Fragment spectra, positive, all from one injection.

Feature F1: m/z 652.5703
89.0600|100,
133.0858|54,
327.2004|39 <C14H31O8+>,
71.0860|21 <C5H11+>,
177.1119|19,
57.0705|18 <C4H9+>,
652.5683|12 <C36H78NO8+ (precursor)>,
85.1015|9 <C6H13+>,
453.3408|7 <C23H49O8+>,
239.1482|7 <C10H23O6+>
Call: Ion C36H78NO8+, likely [M+NH4]+ of C36H74O8; structure open. Observed at 227 s.
Chance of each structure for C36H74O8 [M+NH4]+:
- CCCCCCCCCCCCCCCCCCCCCCOCCOCCOCCOCCOCCOCCOCCO (in silico) 12%
- CCCCCCCCCCCCOCCOCCOCCOCCOCCOCCOCCOCCCCCCCCCC 5%
- not listed 83%

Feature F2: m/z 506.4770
89.0600|100,
195.1225|65 <C8H19O5+>,
133.0858|31,
307.2470|29 <C16H35O5+>,
57.0705|28 <C4H9+>,
71.0860|22 <C5H11+>,
293.2315|15 <C15H33O5+>,
321.2626|14 <C17H37O5+>,
177.1119|9,
151.0963|6 <C6H15O4+>
Call: Ion C29H64NO5+, likely [M+NH4]+ of C29H60O5; structure open. Observed at 228 s.
Chance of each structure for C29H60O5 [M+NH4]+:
- 1-[2-[2-[2-(2-octoxyethoxy)ethoxy]ethoxy]ethoxy]tridecane, CCCCCCCCCCCCCOCCOCCOCCOCCOCCCCCCCC 24%
- CCCCCCCCCCCCCCCCCCCCCOCCOCCOCCOCCO (in silico) 9%
- not listed 67%

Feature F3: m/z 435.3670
89.0600|100,
133.0858|54,
239.1483|50 <C10H23O6+>,
177.1118|8,
151.0963|8 <C6H15O4+>,
57.0706|5 <C4H9+>,
195.1225|4 <C8H19O5+>,
130.0864|3,
85.1016|2,
71.0860|2
Call: Tentatively CCCCCCCCCCCCCCOCCOCCOCCOCCOCCO or a related isomer (C24H50O6, [M+H]+). Observed at 229 s.
Chance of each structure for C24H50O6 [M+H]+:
- CCCCCCCCCCCCCCOCCOCCOCCOCCOCCO 41%
- CCCCCCCCCCCCC(C)OCCOCCOCCOCCOCCO (in silico) 3%
- not listed 56%

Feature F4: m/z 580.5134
89.0601|100,
133.0859|40,
283.1744|37 <C12H27O7+>,
57.0705|34 <C4H9+>,
381.2839|17 <C19H41O7+>,
184.0731|16,
177.1119|15,
580.5136|14 <C32H70NO7+ (precursor)>,
71.0861|10 <C5H11+>,
395.2997|8 <C20H43O7+>
Call: Ion C32H70NO7+, likely [M+NH4]+ of C32H66O7; structure open. Observed at 229 s.
Chance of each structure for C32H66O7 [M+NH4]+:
- CCCCCCCCCCOCCOCCOCCOCCOCCOCCOCCCCCCCCCC 10%
- CCCCCCCCCCCCCCCCCCCCOCCOCCOCCOCCOCCOCCO (in silico) 10%
- not listed 80%

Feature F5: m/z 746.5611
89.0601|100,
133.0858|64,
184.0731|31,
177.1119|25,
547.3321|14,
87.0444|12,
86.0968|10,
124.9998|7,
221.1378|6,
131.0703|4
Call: Small ions: 89.0601 C4H9O2+, 87.0444 C4H7O2+, 86.0968 C5H12N+. Possible markers: 89.0601 (polyethylene glycol unit). No confident formula. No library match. Observed at 230 s.

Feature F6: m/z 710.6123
89.0600|100,
133.0858|56,
371.2264|27 <C16H35O9+>,
177.1118|21,
57.0705|13 <C4H9+>,
71.0860|12 <C5H11+>,
283.1744|12 <C12H27O7+>,
239.1484|10 <C10H23O6+>,
195.1224|10 <C8H19O5+>,
85.1015|9 <C6H13+>
Call: Ion C39H84NO9+, likely [M+NH4]+ of C39H80O9; structure open. Observed at 230 s.
Chance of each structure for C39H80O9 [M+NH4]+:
- CCCCCCCCCCCCCOCCOCCOCCOCCOCCOCCOCCOCCOCCCCCCCCCC 10%
- not listed 90%

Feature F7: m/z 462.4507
89.0600|100,
151.0963|99 <C6H15O4+>,
57.0705|34 <C4H9+>,
263.2209|31 <C14H31O4+>,
133.0858|26,
71.0861|24 <C5H11+>,
249.2052|17 <C13H29O4+>,
277.2365|16 <C15H33O4+>,
85.1015|5 <C6H13+>,
107.0705|4 <C4H11O3+>
Call: Ion C27H60NO4+, likely [M+NH4]+ of C27H56O4; structure open. Observed at 231 s.
Chance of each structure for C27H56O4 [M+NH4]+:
- 2-[2-(2-henicosoxyethoxy)ethoxy]ethanol, CCCCCCCCCCCCCCCCCCCCCOCCOCCOCCO 30%
- 1-[2-[2-(2-octoxyethoxy)ethoxy]ethoxy]tridecane, CCCCCCCCCCCCCOCCOCCOCCOCCCCCCCC 12%
- CCCCCCCCCCCCOCCOCCOCCOCCCCCCCCC (in silico) 3%
- not listed 55%

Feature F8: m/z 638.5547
89.0601|100,
133.0859|50,
327.2005|30 <C14H31O8+>,
57.0705|29 <C4H9+>,
71.0860|23 <C5H11+>,
177.1119|18,
638.5533|14 <C35H76NO8+ (precursor)>,
439.3262|8 <C22H47O8+>,
117.0910|6 <C6H13O2+>,
73.0653|6 <C4H9O+>
Call: Ion C35H76NO8+, likely [M+NH4]+ of C35H72O8; structure open. Observed at 232 s.
Chance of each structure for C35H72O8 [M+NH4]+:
- CCCCCCCCCCCCCOCCOCCOCCOCCOCCOCCOCCOCCCCCCCC 21%
- CCCCCCCCCCCCCCCCCCCCCOCCOCCOCCOCCOCCOCCOCCO (in silico) 4%
- not listed 75%

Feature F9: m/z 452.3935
89.0601|100,
239.1484|96 <C10H23O6+>,
133.0858|55,
177.1118|10,
57.0705|5 <C4H9+>,
151.0963|5 <C6H15O4+>,
90.0634|4,
195.1224|4,
284.1782|4,
283.1745|3
Call: Tentatively CCCCCCCCCCCCCCOCCOCCOCCOCCOCCO or a related isomer (C24H50O6, [M+NH4]+). Likely class: Organooxygen compounds. Observed at 232 s.
Chance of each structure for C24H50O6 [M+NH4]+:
- CCCCCCCCCCCCCCOCCOCCOCCOCCOCCO 63%
- not listed 37%

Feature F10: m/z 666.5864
89.0600|100,
133.0858|52,
327.2003|37 <C14H31O8+>,
57.0705|16 <C4H9+>,
177.1117|16,
71.0860|15 <C5H11+>,
85.1015|10 <C6H13+>,
239.1484|10 <C10H23O6+>,
666.5848|9 <C37H80NO8+ (precursor)>,
283.1742|9 <C12H27O7+>
Call: Ion C37H80NO8+, likely [M+NH4]+ of C37H76O8; structure open. Observed at 232 s.
Chance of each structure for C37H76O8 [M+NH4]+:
- CCCCCCCCCCCCCOCCOCCOCCOCCOCCOCCOCCOCCCCCCCCCC 10%
- CCCCCCCCCCCCCCCCCCCCCCCOCCOCCOCCOCCOCCOCCOCCO (in silico) 9%
- not listed 81%

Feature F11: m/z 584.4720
89.0601|100 <C4H9O2+>,
133.0858|57,
371.2266|44 <C16H35O9+>,
177.1119|22,
87.0444|5 <C4H7O2+>,
283.1742|4 <C12H27O7+>,
221.1378|4 <C10H21O5+>,
327.2010|4,
130.0860|3,
57.0705|2
Call: Tentatively CCCCCCCCCCCCCCOCCOCCOCCOCCOCCOCCOCCOCCO or a related isomer (C30H62O9, [M+NH4]+). Observed at 234 s.
Chance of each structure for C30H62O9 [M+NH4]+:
- CCCCCCCCCCCCCCOCCOCCOCCOCCOCCOCCOCCOCCO 60%
- not listed 40%

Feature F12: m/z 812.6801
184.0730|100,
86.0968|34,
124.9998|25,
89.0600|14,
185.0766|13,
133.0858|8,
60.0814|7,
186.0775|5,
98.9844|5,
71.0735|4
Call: Small ions: 89.0600 C4H9O2+, 86.0968 C5H12N+, 60.0814 C3H10N+. No confident formula. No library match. Observed at 234 s.

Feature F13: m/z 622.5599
89.0600|100,
283.1743|59 <C12H27O7+>,
133.0858|47,
264.2679|30 <C18H34N+>,
57.0705|18 <C4H9+>,
177.1118|16,
71.0860|16 <C5H11+>,
622.5616|12 <C35H76NO7+ (precursor)>,
423.3305|11 <C22H47O7+>,
85.1015|11 <C6H13+>
Call: Best ion formula, uncertain: C35H76NO7+. Observed at 235 s.

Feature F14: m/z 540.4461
89.0600|100,
133.0858|63,
327.2004|55 <C14H31O8+>,
177.1119|20,
87.0444|4 <C4H7O2+>,
283.1744|4 <C12H27O7+>,
239.1481|4,
130.0861|4,
221.1375|4,
57.0705|3
Call: Tentatively CCCCCCCCCCCCCCOCCOCCOCCOCCOCCOCCOCCO or a related isomer (C28H58O8, [M+NH4]+). Observed at 236 s.
Chance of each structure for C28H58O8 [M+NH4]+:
- CCCCCCCCCCCCCCOCCOCCOCCOCCOCCOCCOCCO 61%
- not listed 39%

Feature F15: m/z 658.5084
89.0600|100 <C4H9O2+>,
133.0858|67,
459.2788|27 <C20H43O11+>,
177.1119|26,
87.0444|9 <C4H7O2+>,
221.1378|5 <C10H21O5+>,
130.0861|4,
283.1743|3,
131.0702|3,
415.2524|3
Call: Ion C33H72NO11+, likely [M+NH4]+ of C33H68O11; structure open. Observed at 237 s.
Chance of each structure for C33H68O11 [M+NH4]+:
- C13-Alcohol-10-ethoxylate, CCCCCCCCCCCCCOCCOCCOCCOCCOCCOCCOCCOCCOCCOCCO 23%
- CCCCCCCCCCCC(C)OCCOCCOCCOCCOCCOCCOCCOCCOCCOCCO 20%
- CC(C)CCCCCCCCCCOCCOCCOCCOCCOCCOCCOCCOCCOCCOCCO 5%
- not listed 52%

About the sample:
MS platform: q-exactive plus
Study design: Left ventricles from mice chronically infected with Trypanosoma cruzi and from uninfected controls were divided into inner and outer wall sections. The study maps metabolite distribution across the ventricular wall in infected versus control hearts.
Run type: pooled QC
Project: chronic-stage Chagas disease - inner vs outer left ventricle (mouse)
